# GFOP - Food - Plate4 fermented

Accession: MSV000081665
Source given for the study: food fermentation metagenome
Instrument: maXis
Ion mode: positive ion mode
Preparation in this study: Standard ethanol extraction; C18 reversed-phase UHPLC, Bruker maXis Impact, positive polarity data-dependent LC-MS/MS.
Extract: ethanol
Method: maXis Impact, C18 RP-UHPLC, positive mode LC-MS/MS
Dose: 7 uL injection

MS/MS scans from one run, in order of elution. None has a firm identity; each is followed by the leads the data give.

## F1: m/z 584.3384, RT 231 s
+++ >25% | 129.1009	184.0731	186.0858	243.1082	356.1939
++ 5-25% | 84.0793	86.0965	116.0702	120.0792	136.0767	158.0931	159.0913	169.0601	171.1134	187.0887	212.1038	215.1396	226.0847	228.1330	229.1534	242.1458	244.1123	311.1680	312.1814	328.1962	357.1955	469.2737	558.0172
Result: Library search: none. Formula: undetermined. Fragments with one fitting formula: 169.0601 C7H9N2O3+, 159.0913 C10H11N2+, 116.0702 C5H10NO2+, 86.0965 C5H12N+.

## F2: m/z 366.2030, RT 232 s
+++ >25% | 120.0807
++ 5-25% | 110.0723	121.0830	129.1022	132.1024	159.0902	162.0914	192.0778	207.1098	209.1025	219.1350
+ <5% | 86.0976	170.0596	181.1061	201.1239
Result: [M+H]+ of C18H27N3O5; a weak lead is Phe-Ser-Ile, CCC(C)C(NC(=O)C(CO)NC(=O)C(N)Cc1ccccc1)C(=O)O or something close to it.
Structure candidates for C18H27N3O5 [M+H]+, most likely first: 0.29 Phe-Ser-Ile, CCC(C)C(NC(=O)C(CO)NC(=O)C(N)Cc1ccccc1)C(=O)O; 0.09 Phe-Ser-Leu, CC(C)CC(NC(=O)C(CO)NC(=O)C(N)Cc1ccccc1)C(=O)O; 0.09 Ser-Phe-Leu, CC(C)CC(NC(=O)C(Cc1ccccc1)NC(=O)C(N)CO)C(=O)O; 0.05 Ser-Phe-Ile, CCC(C)C(NC(=O)C(Cc1ccccc1)NC(=O)C(N)CO)C(=O)O; 0.05 Phe-Leu-Ser, CC(C)CC(NC(=O)C(N)Cc1ccccc1)C(=O)NC(CO)C(=O)O; 0.43 other

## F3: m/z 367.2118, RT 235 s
+++ >25% | 107.0848	109.1008	111.0805	119.0846	121.1010	137.0951	139.0753	143.0858	145.0998	147.1160	149.0947	159.1165	195.1021	199.1482	239.1788	249.1628	257.1913	267.1740	285.1852	303.1955	313.1805	331.1899	349.1994
++ 5-25% | 105.0699	157.1009	197.1312	209.1301	268.1786
Result: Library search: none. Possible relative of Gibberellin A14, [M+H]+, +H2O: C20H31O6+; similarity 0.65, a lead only. Ranked ion formulas (unconfirmed): C20H31O6+, score 0.89. If right, neutral C20H30O6, [M+H]+. Assuming C20H31O6+: fragments: 285.1852 C19H25O2+, 267.1740 C19H23O+. Losses from the precursor: H2O to 349.1994, 2 H2O to 331.1899, CH2O2 + H2O to 303.1955.

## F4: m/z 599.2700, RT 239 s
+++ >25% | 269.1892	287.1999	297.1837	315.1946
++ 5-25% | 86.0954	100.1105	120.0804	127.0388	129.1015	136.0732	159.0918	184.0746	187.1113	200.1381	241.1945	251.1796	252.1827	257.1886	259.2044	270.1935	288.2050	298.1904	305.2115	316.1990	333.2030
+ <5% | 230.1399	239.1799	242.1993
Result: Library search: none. Formula: undetermined. Fragments with one fitting formula: 159.0918 C10H11N2+, 127.0388 C6H7O3+, 120.0804 C8H10N+, 86.0954 C5H12N+.

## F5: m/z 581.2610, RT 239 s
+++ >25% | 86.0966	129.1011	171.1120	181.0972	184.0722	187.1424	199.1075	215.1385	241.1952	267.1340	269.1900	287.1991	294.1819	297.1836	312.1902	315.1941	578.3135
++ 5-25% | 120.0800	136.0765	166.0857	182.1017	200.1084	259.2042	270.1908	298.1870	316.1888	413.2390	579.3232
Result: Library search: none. Formula: undetermined. Fragments with one fitting formula: 120.0800 C8H10N+, 86.0966 C5H12N+. Often a marker: 120.0800 (phenylalanine immonium); isomers are possible.

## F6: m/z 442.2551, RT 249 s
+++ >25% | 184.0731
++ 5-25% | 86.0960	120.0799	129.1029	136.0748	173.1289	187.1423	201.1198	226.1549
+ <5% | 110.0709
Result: Fragments: 226.1549 C9H25NO3P+, 184.0731 C5H15NO4P+, 136.0748 C8H10NO+, 120.0799 C8H10N+, 86.0960 C5H12N+. Tentatively the lipid LPC 11:0;O (C19H40NO8P, [M+H]+).

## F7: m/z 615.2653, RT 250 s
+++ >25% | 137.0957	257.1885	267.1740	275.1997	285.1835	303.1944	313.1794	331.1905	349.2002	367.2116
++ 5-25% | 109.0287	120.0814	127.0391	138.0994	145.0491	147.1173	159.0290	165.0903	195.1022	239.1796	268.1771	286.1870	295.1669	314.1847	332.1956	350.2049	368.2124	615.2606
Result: Assigned ions: 331.1905 C20H27O4+, 285.1835 C19H25O2+, 137.0957 C9H13O+. Likely formula C29H42O14 ([M+H]+, ion C29H43O14+).

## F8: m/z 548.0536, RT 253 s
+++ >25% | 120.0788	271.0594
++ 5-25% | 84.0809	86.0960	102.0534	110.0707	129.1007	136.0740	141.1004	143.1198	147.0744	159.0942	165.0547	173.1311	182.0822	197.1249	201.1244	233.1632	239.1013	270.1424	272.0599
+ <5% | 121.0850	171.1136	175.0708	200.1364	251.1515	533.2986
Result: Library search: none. Formula: undetermined. Fragments with one fitting formula: 110.0707 C5H8N3+, 86.0960 C5H12N+, 84.0809 C5H10N+. Often a marker: 86.0960 (leucine or isoleucine immonium); isomers are possible.

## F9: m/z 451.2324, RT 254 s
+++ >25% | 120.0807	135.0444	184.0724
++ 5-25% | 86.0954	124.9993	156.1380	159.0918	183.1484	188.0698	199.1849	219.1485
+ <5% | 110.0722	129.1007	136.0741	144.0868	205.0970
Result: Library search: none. Formula: undetermined. Fragments with one fitting formula: 159.0918 C10H11N2+, 156.1380 C9H18NO+, 120.0807 C8H10N+. Often a marker: 120.0807 (phenylalanine immonium); isomers are possible.

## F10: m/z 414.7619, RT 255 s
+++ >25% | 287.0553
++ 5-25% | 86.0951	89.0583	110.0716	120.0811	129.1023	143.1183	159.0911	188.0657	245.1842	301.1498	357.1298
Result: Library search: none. Formula: undetermined. Fragments with one fitting formula: 159.0911 C10H11N2+, 129.1023 C6H13N2O+.

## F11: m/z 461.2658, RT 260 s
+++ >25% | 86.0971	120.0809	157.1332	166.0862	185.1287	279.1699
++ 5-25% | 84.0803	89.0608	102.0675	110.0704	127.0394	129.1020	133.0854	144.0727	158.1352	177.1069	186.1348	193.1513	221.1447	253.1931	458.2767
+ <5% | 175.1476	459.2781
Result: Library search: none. Formula: undetermined. Fragments with one fitting formula: 166.0862 C9H12NO2+, 157.1332 C8H17N2O+, 133.0854 C6H13O3+, 129.1020 C6H13N2O+, 120.0809 C8H10N+. Often a marker: 120.0809 (phenylalanine immonium); isomers are possible.

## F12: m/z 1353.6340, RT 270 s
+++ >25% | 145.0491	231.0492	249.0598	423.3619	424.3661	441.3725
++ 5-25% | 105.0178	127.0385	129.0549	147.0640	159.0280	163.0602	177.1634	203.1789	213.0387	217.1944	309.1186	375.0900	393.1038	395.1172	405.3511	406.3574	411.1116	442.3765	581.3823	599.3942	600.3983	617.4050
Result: Peaks explained: 441.3725 C30H49O2+, 423.3619 C30H47O+, 249.0598 C9H13O8+. Tentative composition C63H101O31+. Likely class: Prenol lipids.

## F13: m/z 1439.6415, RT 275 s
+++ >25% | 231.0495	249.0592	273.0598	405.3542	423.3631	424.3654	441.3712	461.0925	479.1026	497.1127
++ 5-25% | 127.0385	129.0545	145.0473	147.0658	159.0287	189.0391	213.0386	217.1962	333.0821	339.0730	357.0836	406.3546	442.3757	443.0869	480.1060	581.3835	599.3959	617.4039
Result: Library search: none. Formula: undetermined. Fragments with one fitting formula: 147.0658 C7H7N4+, 129.0545 C6H9O3+, 127.0385 C6H7O3+.

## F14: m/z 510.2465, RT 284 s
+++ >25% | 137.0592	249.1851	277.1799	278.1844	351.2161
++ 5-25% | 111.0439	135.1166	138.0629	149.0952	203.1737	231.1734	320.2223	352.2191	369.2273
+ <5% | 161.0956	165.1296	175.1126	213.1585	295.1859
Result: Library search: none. Formula: undetermined. Losses from the precursor: C2H8NO4P to 369.2273. Fragments with one fitting formula: 135.1166 C10H15+, 111.0439 C6H7O2+.

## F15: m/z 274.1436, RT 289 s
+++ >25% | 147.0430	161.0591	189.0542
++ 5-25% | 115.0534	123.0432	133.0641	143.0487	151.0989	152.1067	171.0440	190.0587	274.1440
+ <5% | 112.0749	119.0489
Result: Main product ions: 189.0542 C11H9O3+, 161.0591 C10H9O2+. Tentatively O=C(C=CC=Cc1ccc(O)c(O)c1)N1CCCCC1 (C16H19NO3, [M+H]+).
Structure candidates for C16H19NO3 [M+H]+, most likely first: 0.65 O=C(C=CC=Cc1ccc(O)c(O)c1)N1CCCCC1; 0.03 O=C(C=CC=Cc1cccc(O)c1O)N1CCCCC1 (in silico); 0.32 other

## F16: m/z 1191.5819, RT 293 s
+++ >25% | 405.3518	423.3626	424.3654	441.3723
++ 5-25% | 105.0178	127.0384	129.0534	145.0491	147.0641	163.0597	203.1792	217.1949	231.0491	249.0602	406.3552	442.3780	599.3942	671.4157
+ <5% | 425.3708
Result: Tentative composition C57H91O26+. The call may need more than this one scan.

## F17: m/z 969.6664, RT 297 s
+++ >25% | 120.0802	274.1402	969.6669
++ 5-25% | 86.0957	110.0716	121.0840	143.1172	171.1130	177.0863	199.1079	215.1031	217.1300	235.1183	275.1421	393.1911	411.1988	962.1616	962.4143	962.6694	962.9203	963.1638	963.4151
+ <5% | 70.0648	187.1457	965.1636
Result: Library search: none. Formula: undetermined. Fragments with one fitting formula: 143.1172 C7H15N2O+, 120.0802 C8H10N+, 86.0957 C5H12N+. Often a marker: 120.0802 (phenylalanine immonium); isomers are possible.

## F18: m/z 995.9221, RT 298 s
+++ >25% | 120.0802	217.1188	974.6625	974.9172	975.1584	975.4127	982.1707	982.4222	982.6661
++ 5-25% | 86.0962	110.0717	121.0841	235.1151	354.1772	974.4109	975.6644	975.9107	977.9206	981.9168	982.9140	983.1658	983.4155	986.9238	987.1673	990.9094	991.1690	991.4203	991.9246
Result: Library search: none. Formula: undetermined. Losses from the precursor: HF to 975.9107. Fragments with one fitting formula: 120.0802 C8H10N+, 86.0962 C5H12N+. Often a marker: 120.0802 (phenylalanine immonium); isomers are possible.

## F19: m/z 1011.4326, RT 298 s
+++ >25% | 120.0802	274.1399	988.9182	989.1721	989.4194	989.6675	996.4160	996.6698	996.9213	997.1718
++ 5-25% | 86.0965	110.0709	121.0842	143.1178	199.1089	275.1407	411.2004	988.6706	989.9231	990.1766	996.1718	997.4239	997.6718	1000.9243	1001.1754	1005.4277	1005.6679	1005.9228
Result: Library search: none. Formula: undetermined. Fragments with one fitting formula: 143.1178 C7H15N2O+, 120.0802 C8H10N+, 110.0709 C5H8N3+, 86.0965 C5H12N+. Often a marker: 120.0802 (phenylalanine immonium); isomers are possible.
